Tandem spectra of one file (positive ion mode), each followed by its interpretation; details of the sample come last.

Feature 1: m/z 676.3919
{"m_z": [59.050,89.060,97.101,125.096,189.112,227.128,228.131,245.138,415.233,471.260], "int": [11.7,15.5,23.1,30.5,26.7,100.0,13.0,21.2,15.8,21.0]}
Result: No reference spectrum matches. Formula candidates: C33H58NO13+ (score 0.19, explains 95%). Fragments with one fitting formula: 97.101 C7H13+, 89.060 C4H9O2+, 59.050 C3H7O+. Observed at 3.6 min.

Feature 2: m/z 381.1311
{"m_z": [69.070,81.070,89.060,95.086,107.086,109.101,149.060,265.143,349.199,381.131], "int": [8.6,7.5,8.8,8.5,7.0,5.4,8.5,7.2,11.1,100.0], "ion": ["C5H9+","C6H9+","C4H9O2+","C7H11+","C8H11+","C8H13+","C9H9O2+","","","precursor"]}
Result: C20H22NaO6+; most likely C20H22O6 as [M+Na]+. No structure assigned. (p = 0.77). Observed at 3.6 min.

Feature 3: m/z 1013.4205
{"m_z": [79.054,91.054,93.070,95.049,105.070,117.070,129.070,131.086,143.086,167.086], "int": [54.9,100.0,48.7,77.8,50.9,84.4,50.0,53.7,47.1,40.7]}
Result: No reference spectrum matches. Formula: undetermined. Fragments with one fitting formula: 143.086 C11H11+, 131.086 C10H11+, 129.070 C10H9+, 117.070 C9H9+, 105.070 C8H9+, 93.070 C7H9+, 91.054 C7H7+, 79.054 C6H7+. Observed at 3.8 min.

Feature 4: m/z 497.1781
{"m_z": [69.070,89.060,97.101,111.117,133.086,233.079,234.082,283.175,381.095,497.178], "int": [5.6,18.0,5.1,4.5,12.1,42.9,4.7,6.6,14.8,100.0], "ion": ["C5H9+","C4H9O2+","C7H13+","C8H15+","C6H13O3+","C11H14NaO4+","","","C19H18NaO7+","precursor"]}
Result: C25H30NaO9+; most likely C25H30O9 as [M+Na]+. No structure assigned. This scan alone may not settle the call. (p = 0.82). Observed at 3.6 min.

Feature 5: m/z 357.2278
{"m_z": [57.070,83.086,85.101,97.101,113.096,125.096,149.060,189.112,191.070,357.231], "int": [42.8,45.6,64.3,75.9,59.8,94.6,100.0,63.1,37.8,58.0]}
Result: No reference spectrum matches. Formula candidates: C19H33O6+ (score 0.73, explains 100%). Top candidate: [M+H]+ of C19H32O6. Under C19H33O6+: main product ions: 191.070 C11H11O3+, 189.112 C9H17O4+, 149.060 C9H9O2+, 125.096 C8H13O+, 113.096 C7H13O+, 97.101 C7H13+, 85.101 C6H13+, 83.086 C6H11+, 57.070 C4H9+. Observed at 3.7 min.

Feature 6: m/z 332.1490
{"m_z": [105.033,149.060,150.063], "int": [12.5,100.0,10.1], "ion": ["C7H5O+","C9H9O2+",""]}
Result: Tentatively Diethylene glycol dibenzoate, O=C(OCCOCCOC(=O)c1ccccc1)c1ccccc1 (C18H18O5, [M+NH4]+). Likely class: Benzene and substituted derivatives. (p = 0.70). Observed at 3.8 min.
Ranked candidates for C18H18O5 [M+NH4]+: 0.70 Diethylene glycol dibenzoate, O=C(OCCOCCOC(=O)c1ccccc1)c1ccccc1; 0.30 none of these

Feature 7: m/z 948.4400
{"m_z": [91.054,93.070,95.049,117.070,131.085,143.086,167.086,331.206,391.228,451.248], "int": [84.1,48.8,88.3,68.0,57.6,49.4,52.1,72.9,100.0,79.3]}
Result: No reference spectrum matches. Formula: undetermined. Fragments with one fitting formula: 143.086 C11H11+, 131.085 C10H11+, 117.070 C9H9+, 93.070 C7H9+, 91.054 C7H7+. Observed at 3.8 min.

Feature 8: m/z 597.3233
{"m_z": [89.060,97.101,107.086,125.096,183.100,189.112,211.094,227.128,409.219,597.324], "int": [16.5,23.6,10.1,24.9,15.7,12.5,30.0,18.8,31.5,100.0], "ion": ["C4H9O2+","C7H13+","C8H11+","C8H13O+","C8H16NaO3+","C9H17O4+","C9H16NaO4+","C12H19O4+","C20H34NaO7+","precursor"]}
Result: Best ion formula, uncertain: C29H50NaO11+. Observed at 3.6 min.

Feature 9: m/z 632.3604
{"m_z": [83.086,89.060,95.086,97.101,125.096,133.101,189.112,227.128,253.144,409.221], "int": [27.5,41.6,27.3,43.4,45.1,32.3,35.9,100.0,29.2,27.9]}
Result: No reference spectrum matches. Formula: undetermined. Fragments with one fitting formula: 133.101 C10H13+, 97.101 C7H13+, 95.086 C7H11+, 89.060 C4H9O2+, 83.086 C6H11+. Observed at 3.7 min.

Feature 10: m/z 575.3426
{"m_z": [83.086,97.101,107.086,125.096,171.102,189.112,227.128,245.138,369.228,387.238], "int": [23.9,68.9,21.7,100.0,20.5,88.3,89.9,24.9,32.0,41.5], "ion": ["C6H11+","C7H13+","C8H11+","C8H13O+","C9H15O3+","C9H17O4+","C12H19O4+","C12H21O5+","C20H33O6+","C20H35O7+"]}
Result: Best ion formula, uncertain: C29H51O11+. Observed at 3.6 min.

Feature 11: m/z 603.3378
{"m_z": [83.086,97.101,107.086,125.096,153.091,171.102,189.112,227.128,397.222,415.233], "int": [13.6,48.1,13.8,69.9,23.0,16.0,57.7,100.0,33.6,39.6], "ion": ["C6H11+","C7H13+","C8H11+","C8H13O+","C9H13O2+","C9H15O3+","C9H17O4+","C12H19O4+","C21H33O7+","C21H35O8+"]}
Result: Best ion formula, uncertain: C30H51O12+. Observed at 3.7 min.

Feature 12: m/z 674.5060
{"m_z": [59.050,89.060,97.101,117.091,125.096,133.086,175.133,189.112,227.128,469.244], "int": [100.0,21.4,20.3,39.0,24.8,13.0,15.4,20.0,48.7,14.1], "ion": ["C3H7O+","C4H9O2+ (piece *COC(C)CO)","C7H13+","C6H13O2+","C8H13O+","C6H13O3+","C9H19O3+","C9H17O4+","C12H19O4+",""]}
Result: Likely PPG (11), CC(O)COC(C)COC(C)COC(C)COC(C)COC(C)COC(C)COC(C)COC(C)COC(C)COC(C)CO (C33H68O12, [M+NH4]+). Likely class: Organooxygen compounds. (p = 0.88). Observed at 3.7 min.
Ranked candidates for C33H68O12 [M+NH4]+: 0.88 PPG (11), CC(O)COC(C)COC(C)COC(C)COC(C)COC(C)COC(C)COC(C)COC(C)COC(C)COC(C)CO; 0.12 none of these

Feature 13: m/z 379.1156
{"m_z": [69.070,81.070,95.086,99.044,99.081,105.033,107.086,121.101,149.060,379.116], "int": [11.4,12.1,13.1,11.7,9.2,12.0,10.4,10.2,15.9,100.0], "ion": ["C5H9+","C6H9+","C7H11+","C5H7O2+","C6H11O+","C7H5O+","C8H11+","C9H13+","C9H9O2+","precursor"]}
Result: C20H20NaO6+; most likely C20H20O6 as [M+Na]+. No structure assigned. (p = 0.76). Observed at 3.7 min.

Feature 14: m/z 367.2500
{"m_z": [113.096,141.091,149.060,152.995,162.979,163.075,180.990,275.200,293.211,367.247], "int": [26.0,36.1,57.7,22.2,22.0,28.7,100.0,26.4,33.4,22.9], "ion": ["C7H13O+","C8H13O2+","C9H9O2+","","","C10H11O2+","","C18H27O2+ loss of C3H8O3","C18H29O3+ loss of C3H6O2","precursor"]}
Result: C21H35O5+; most likely C21H34O5 as [M+H]+. No structure assigned. This scan alone may not settle the call. (p = 0.77). Observed at 3.7 min.

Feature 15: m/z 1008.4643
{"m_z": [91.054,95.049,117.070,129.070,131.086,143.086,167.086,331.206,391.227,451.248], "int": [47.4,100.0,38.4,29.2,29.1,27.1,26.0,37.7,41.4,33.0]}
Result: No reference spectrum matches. Formula: undetermined. Fragments with one fitting formula: 143.086 C11H11+, 131.086 C10H11+, 129.070 C10H9+, 117.070 C9H9+, 91.054 C7H7+. Observed at 3.8 min.

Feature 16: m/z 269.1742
{"m_z": [57.070,95.086,109.101,121.101,123.117,149.133,195.102,195.138,251.200,269.175], "int": [14.9,16.4,24.7,26.0,16.6,16.4,17.4,100.0,20.8,14.8], "ion": ["C4H9+","C7H11+","C8H13+","C9H13+","C9H15+","C11H17+","C11H15O3+ loss of C4H10O","C12H19O2+ loss of C3H6O2","","precursor"]}
Result: C15H25O4+; most likely C15H24O4 as [M+H]+. No structure assigned. (p = 0.87). Observed at 3.8 min.

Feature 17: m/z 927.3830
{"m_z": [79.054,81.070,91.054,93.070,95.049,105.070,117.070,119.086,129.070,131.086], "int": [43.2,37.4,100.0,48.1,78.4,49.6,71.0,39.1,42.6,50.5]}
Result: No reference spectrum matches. Formula: undetermined. Fragments with one fitting formula: 131.086 C10H11+, 129.070 C10H9+, 119.086 C9H11+, 117.070 C9H9+, 105.070 C8H9+, 93.070 C7H9+, 91.054 C7H7+, 81.070 C6H9+, 79.054 C6H7+. Observed at 3.7 min.

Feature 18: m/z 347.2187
{"m_z": [69.070,81.070,83.086,93.070,95.086,107.086,109.101,175.097,293.211,313.236], "int": [63.6,79.5,72.5,64.0,100.0,57.2,82.2,73.7,66.3,63.1], "ion": ["C5H9+","C6H9+","C6H11+","C7H9+","C7H11+","C8H11+","C8H13+","C8H15O4+","C18H29O3+ loss of CH3NaO",""]}
Result: C19H32NaO4+; most likely C19H32O4 as [M+Na]+. No structure assigned. This scan alone may not settle the call. (p = 0.75). Observed at 3.8 min.

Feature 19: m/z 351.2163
{"m_z": [93.070,95.085,99.044,105.034,107.086,113.096,141.091,149.060,333.206,351.215], "int": [5.8,8.8,5.8,6.9,6.0,9.4,7.3,43.5,10.5,100.0], "ion": ["C7H9+","C7H11+","C5H7O2+","C7H5O+","C8H11+","C7H13O+","C8H13O2+","C9H9O2+","C20H29O4+ loss of H2O","precursor"]}
Result: Ion formula C20H31O5+; adduct and structure open. This scan alone may not settle the call. (p = 0.92). Observed at 3.6 min.

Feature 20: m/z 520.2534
{"m_z": [59.050,89.060,105.034,117.091,125.096,149.023,149.060,150.063,163.076,193.086], "int": [36.7,24.7,30.5,23.6,9.5,42.7,100.0,11.2,83.8,30.9], "ion": ["C3H7O+","C4H9O2+","C7H5O+","C6H13O2+","C8H13O+","C8H5O3+","C9H9O2+","","C10H11O2+","C11H13O3+"]}
Result: Best ion formula, uncertain: C27H38NO9+. (p = 0.56). Observed at 3.6 min.

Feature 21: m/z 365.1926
{"m_z": [71.086,139.112,149.060,193.122,194.126,197.190,211.094,237.110,249.110,365.193], "int": [12.7,14.4,13.6,100.0,11.7,21.5,27.6,15.1,20.9,87.8], "ion": ["C5H11+","C9H15O+","C9H9O2+","C12H17O2+","","C13H25O+","C9H16NaO4+","C11H18NaO4+","C12H18NaO4+","precursor"]}
Result: Best ion formula, uncertain: C18H30NaO6+. This ion alone may not settle the call. (p = 0.80). Observed at 3.8 min.

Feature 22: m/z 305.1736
{"m_z": [69.070,71.086,83.086,91.054,95.086,259.169,260.172,268.299,287.164,305.172], "int": [24.7,26.3,19.8,28.5,23.5,100.0,29.7,70.9,18.7,21.9], "ion": ["C5H9+","C5H11+","C6H11+","C7H7+","C7H11+","C17H23O2+ loss of CH2O2","","","C18H23O3+ loss of H2O","precursor"]}
Result: Best ion formula, uncertain: C18H25O4+. (p = 0.56). Observed at 3.7 min.

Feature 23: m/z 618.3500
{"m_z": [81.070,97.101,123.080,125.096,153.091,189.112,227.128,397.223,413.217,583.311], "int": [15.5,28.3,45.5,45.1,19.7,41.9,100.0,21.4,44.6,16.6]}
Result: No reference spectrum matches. Formula candidates: C30H52NO12+ (score 0.22, explains 93%). Mass differences fit H2O + NH3 to 583.311. Fragments with one fitting formula: 97.101 C7H13+, 81.070 C6H9+. Observed at 3.6 min.

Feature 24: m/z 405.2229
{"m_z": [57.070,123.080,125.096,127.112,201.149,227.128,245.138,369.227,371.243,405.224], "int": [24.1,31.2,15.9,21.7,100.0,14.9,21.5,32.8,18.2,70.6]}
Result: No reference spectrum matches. Formula: undetermined. Fragments with one fitting formula: 57.070 C4H9+. Observed at 3.8 min.

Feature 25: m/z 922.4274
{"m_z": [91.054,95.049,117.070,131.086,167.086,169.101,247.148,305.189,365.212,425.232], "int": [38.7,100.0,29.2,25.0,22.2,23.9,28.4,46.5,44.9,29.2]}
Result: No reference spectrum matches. Formula: undetermined. Fragments with one fitting formula: 169.101 C13H13+, 131.086 C10H11+, 117.070 C9H9+, 91.054 C7H7+. Observed at 3.7 min.

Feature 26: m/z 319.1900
{"m_z": [55.055,56.050,83.049,84.045,86.060,107.086,122.109,123.117,125.096,170.118], "int": [33.9,43.7,43.8,97.6,33.9,26.9,39.5,100.0,65.1,30.1], "ion": ["C4H7+","","C5H7O+","","","C8H11+","","C9H15+","C8H13O+",""]}
Result: Best ion formula, uncertain: C19H27O4+. This scan alone may not settle the call. (p = 0.69). Observed at 3.7 min.

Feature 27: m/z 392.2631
{"m_z": [57.070,97.101,125.096,149.024,187.133,189.112,201.149,227.128,231.123,357.228], "int": [34.6,34.7,40.3,72.6,43.4,35.9,80.4,50.8,34.0,100.0], "ion": ["C4H9+","C7H13+","C8H13O+","C8H5O3+","C10H19O3+","C9H17O4+","C11H21O3+","","C11H19O5+","C19H33O6+ loss of H2O + NH3"]}
Result: Best ion formula, uncertain: C19H38NO7+. Observed at 3.7 min.

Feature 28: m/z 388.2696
{"m_z": [59.050,81.070,83.086,91.054,93.070,95.086,97.101,111.081,125.096,189.112], "int": [34.0,12.1,9.5,17.8,100.0,9.6,10.5,27.2,12.1,12.5], "ion": ["C3H7O+","C6H9+","C6H11+","C7H7+","C7H9+","C7H11+","C7H13+","C7H11O+","C8H13O+","C9H17O4+"]}
Result: C20H38NO6+; most likely C20H34O6 as [M+NH4]+. No structure assigned. (p = 0.83). Observed at 3.8 min.

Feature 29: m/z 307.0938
{"m_z": [69.070,81.070,95.086,97.101,107.086,109.101,125.096,245.070,289.180,307.094], "int": [3.1,5.1,5.2,3.2,3.3,3.2,3.6,4.2,5.5,100.0], "ion": ["C5H9+","C6H9+","C7H11+","","C8H11+","","","","","precursor"]}
Result: C17H16NaO4+; most likely C17H16O4 as [M+Na]+. No structure assigned. (p = 0.74). Observed at 3.6 min.

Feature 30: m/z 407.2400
{"m_z": [81.070,89.060,95.086,105.034,109.101,163.076,179.180,195.123,197.190,407.241], "int": [13.1,23.3,16.2,12.0,20.3,21.8,13.7,12.9,32.1,100.0], "ion": ["C6H9+","","C7H11+","C7H5O+","C8H13+","C10H11O2+","C13H23+","C8H19O5+","C13H25O+","precursor"]}
Result: Best ion formula, uncertain: C21H36NaO6+. (p = 0.64). Observed at 3.7 min.

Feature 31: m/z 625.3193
{"m_z": [89.060,97.101,107.085,125.096,189.112,211.094,227.128,437.215,438.218,625.320], "int": [8.2,21.3,9.4,35.9,16.1,71.0,35.1,51.3,11.0,100.0], "ion": ["C4H9O2+","C7H13+","C8H11+","C8H13O+","C9H17O4+","C9H16NaO4+","C12H19O4+","","","precursor"]}
Result: Best ion formula, uncertain: C30H50NaO12+. Observed at 3.7 min.

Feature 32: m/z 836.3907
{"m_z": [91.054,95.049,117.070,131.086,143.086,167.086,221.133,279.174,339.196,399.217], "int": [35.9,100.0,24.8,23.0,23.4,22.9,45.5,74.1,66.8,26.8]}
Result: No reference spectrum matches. Formula: undetermined. Fragments with one fitting formula: 143.086 C11H11+, 131.086 C10H11+, 117.070 C9H9+, 91.054 C7H7+. Observed at 3.6 min.

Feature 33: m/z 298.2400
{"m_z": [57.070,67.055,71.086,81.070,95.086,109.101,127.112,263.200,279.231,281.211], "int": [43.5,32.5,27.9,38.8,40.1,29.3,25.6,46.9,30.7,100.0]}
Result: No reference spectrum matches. Formula: undetermined. Fragments with one fitting formula: 95.086 C7H11+, 81.070 C6H9+, 71.086 C5H11+, 67.055 C5H7+, 57.070 C4H9+. Observed at 3.7 min.

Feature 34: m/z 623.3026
{"m_z": [81.070,95.086,97.101,123.042,125.096,185.132,209.078,211.094,227.128,623.300], "int": [31.6,30.5,29.7,39.8,42.6,30.4,67.7,26.0,44.1,100.0], "ion": ["C6H9+","C7H11+","C7H13+","C5H8NaO2+","C8H13O+","C14H17+","C9H14NaO4+","C9H16NaO4+","C12H19O4+","precursor"]}
Result: Best ion formula, uncertain: C30H48NaO12+. This ion alone may not settle the call. (p = 0.76). Observed at 3.6 min.

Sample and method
Source: Homo sapiens
Mass spectrometer: Q Exactive
Method: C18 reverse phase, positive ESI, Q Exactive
Extract: ethanol-water (9:1)
Time: day 6
Material: arm skin swab
Tags: SEED, untargeted metabolomics, fecal
Accession: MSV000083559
